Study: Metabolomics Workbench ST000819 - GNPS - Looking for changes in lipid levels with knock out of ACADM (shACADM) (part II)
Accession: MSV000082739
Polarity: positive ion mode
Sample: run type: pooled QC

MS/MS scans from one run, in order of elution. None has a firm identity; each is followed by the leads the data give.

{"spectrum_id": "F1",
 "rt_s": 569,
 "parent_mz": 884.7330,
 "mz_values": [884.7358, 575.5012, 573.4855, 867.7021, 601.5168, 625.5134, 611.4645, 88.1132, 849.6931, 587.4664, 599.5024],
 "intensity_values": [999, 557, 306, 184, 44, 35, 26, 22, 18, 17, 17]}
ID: Best ion formula, uncertain: C55H98NO7+.
Peaks:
- 573.4855: C37H65O4+
- 575.5012: C37H67O4+
- 601.5168: C39H69O4+
- 611.4645: C39H63O5+
- 884.7358: C55H98NO7+ precursor

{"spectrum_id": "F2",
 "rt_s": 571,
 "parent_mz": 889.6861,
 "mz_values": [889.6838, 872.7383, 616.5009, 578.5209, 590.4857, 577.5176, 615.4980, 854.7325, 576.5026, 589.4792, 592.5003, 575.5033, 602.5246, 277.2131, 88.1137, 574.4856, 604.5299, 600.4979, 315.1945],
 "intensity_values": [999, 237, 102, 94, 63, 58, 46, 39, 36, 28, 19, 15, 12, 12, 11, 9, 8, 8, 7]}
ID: The ion is C55H94NaO7+. Another ion of the same compound would help confirm this.

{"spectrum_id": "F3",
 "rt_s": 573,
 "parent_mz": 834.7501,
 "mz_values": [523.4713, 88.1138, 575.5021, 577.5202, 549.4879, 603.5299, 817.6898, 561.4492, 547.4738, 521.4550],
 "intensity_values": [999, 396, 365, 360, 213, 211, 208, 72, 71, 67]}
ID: Best ion formula, uncertain: C52H100NO6+.
Peaks:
- 521.4550: C33H61O4+
- 523.4713: C33H63O4+
- 547.4738: C35H63O4+
- 549.4879: C35H65O4+
- 575.5021: C37H67O4+
- 577.5202: C37H69O4+

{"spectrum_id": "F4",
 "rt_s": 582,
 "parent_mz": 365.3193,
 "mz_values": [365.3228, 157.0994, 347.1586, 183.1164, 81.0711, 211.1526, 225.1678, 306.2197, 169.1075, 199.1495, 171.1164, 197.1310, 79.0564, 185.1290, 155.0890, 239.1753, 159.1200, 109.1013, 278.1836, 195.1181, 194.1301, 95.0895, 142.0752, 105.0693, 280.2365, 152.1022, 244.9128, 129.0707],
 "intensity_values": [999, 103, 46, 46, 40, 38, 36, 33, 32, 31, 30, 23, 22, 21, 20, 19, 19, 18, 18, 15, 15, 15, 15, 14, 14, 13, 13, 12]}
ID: Best ion formula, uncertain: C27H41+.

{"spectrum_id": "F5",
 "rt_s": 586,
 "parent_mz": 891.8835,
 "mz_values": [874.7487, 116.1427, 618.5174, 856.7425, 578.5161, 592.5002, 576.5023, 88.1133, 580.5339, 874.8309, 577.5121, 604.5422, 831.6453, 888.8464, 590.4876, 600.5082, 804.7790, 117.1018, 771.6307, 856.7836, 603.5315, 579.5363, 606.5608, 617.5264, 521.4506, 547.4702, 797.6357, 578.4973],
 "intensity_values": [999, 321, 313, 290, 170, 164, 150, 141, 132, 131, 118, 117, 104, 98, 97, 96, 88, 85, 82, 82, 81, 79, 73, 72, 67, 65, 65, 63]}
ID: Low-mass fragments fit 117.1018 C5H13N2O+, 116.1427 C7H18N+.

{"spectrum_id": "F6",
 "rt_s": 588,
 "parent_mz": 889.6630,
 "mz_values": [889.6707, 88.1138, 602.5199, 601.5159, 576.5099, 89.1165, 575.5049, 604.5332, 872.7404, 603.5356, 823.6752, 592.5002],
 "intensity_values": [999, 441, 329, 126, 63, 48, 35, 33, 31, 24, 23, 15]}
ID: Best ion formula, uncertain: C55H94KO6+. Another ion of the same compound would help confirm this.

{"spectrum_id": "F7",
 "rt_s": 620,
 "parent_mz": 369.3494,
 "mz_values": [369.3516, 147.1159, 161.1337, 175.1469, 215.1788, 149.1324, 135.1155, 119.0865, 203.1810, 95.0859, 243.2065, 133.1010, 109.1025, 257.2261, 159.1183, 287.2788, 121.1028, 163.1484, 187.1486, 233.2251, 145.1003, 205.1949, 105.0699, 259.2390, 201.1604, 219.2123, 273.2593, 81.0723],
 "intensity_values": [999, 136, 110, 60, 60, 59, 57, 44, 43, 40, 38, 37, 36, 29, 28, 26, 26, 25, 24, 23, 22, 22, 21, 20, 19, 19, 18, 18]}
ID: The ion is C27H45+.

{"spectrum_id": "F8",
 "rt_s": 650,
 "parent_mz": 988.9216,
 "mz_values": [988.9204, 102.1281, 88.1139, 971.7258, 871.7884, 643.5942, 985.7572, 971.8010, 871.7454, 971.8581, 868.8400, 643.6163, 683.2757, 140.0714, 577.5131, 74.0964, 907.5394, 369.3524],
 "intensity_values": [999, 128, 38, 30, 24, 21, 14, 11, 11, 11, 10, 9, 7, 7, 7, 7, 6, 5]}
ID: Low-mass fragments fit 140.0714 C7H10NO2+, 102.1281 C6H16N+, 74.0964 C4H12N+.

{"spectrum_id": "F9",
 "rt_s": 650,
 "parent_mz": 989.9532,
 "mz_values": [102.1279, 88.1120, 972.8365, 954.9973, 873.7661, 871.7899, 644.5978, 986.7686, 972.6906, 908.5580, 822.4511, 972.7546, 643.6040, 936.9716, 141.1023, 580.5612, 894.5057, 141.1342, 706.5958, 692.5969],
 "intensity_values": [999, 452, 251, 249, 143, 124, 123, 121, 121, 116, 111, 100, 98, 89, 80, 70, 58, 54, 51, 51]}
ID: Low-mass fragments fit 102.1279 C6H16N+, 88.1120 C5H14N+.

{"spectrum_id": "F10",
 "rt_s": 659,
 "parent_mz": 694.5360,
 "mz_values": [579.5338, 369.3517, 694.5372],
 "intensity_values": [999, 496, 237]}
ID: Best ion formula, uncertain: C37H77NO8P+. Another ion of the same compound would help confirm this.

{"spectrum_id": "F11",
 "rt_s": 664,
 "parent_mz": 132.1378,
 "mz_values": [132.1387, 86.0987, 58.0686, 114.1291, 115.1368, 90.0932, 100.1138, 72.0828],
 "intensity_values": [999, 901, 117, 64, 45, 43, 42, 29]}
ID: The ion is C7H18NO+. This scan alone may not settle the call. Some main peaks are unassigned, so the spectrum may be mixed.

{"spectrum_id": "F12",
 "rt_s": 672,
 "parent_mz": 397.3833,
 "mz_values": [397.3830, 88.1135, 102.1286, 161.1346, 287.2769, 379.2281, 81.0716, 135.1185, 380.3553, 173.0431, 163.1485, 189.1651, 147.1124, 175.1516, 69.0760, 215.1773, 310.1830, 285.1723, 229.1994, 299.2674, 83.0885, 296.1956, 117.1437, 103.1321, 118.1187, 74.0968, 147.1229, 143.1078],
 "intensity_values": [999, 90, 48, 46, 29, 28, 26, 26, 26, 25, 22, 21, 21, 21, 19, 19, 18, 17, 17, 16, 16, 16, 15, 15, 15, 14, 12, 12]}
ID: Low-mass fragments fit 163.1485 C12H19+, 147.1124 C6H15N2O2+, 143.1078 C8H15O2+, 102.1286 C6H16N+, 74.0968 C4H12N+.

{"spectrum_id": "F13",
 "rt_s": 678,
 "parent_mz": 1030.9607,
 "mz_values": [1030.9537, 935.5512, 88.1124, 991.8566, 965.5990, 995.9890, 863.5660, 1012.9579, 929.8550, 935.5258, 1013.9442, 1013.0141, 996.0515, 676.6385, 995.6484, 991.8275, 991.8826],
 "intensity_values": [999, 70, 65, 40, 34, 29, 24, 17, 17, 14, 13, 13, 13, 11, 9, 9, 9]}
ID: Losses from the precursor: H2O to 1012.9579. Low-mass fragments fit 88.1124 C5H14N+.

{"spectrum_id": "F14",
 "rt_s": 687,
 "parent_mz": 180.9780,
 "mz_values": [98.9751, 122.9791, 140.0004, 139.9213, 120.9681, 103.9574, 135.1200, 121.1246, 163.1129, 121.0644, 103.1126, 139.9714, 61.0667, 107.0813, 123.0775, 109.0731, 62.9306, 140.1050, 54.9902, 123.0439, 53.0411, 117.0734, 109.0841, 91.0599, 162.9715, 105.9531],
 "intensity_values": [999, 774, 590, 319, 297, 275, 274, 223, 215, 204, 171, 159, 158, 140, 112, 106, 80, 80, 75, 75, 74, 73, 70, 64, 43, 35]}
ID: No annotation.

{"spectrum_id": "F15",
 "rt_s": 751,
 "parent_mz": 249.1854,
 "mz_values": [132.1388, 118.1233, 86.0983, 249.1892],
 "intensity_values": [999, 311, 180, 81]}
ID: Unassigned.

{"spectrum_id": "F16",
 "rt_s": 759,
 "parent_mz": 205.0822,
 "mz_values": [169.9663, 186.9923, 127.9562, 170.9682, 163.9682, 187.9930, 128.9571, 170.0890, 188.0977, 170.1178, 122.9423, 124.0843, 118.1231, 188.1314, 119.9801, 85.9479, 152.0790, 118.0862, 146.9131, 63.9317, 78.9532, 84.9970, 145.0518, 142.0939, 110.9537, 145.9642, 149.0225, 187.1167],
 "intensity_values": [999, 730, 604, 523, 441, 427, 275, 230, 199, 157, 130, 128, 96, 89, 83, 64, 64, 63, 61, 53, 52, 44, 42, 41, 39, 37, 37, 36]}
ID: Low-mass fragments fit 118.0862 C5H12NO2+.

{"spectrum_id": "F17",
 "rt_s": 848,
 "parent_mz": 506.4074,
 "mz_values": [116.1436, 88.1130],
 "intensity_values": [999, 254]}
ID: Low-mass fragments fit 116.1436 C7H18N+, 88.1130 C5H14N+. Tentative formulas, best first: C33H52N3O+ 0.16.

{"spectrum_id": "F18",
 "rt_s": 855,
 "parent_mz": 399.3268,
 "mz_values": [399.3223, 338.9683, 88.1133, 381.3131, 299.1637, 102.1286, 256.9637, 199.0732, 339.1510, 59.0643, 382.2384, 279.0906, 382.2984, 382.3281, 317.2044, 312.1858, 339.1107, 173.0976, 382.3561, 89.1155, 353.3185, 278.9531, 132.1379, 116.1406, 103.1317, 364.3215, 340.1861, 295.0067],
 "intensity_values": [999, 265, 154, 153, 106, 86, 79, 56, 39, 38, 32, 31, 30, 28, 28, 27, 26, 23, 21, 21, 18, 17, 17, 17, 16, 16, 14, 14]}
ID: Low-mass fragments fit 132.1379 C7H18NO+, 102.1286 C6H16N+.

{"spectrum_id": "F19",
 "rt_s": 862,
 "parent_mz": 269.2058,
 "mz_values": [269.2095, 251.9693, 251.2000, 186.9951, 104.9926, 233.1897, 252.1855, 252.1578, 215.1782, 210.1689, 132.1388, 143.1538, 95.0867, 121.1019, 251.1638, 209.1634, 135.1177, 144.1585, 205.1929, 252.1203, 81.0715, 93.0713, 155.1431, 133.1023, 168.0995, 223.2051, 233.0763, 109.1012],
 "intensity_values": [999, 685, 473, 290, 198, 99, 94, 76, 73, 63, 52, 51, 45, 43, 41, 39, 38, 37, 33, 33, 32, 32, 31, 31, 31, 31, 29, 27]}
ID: Low-mass fragments fit 143.1538 C8H19N2+, 135.1177 C10H15+, 132.1388 C7H18NO+, 121.1019 C9H13+.
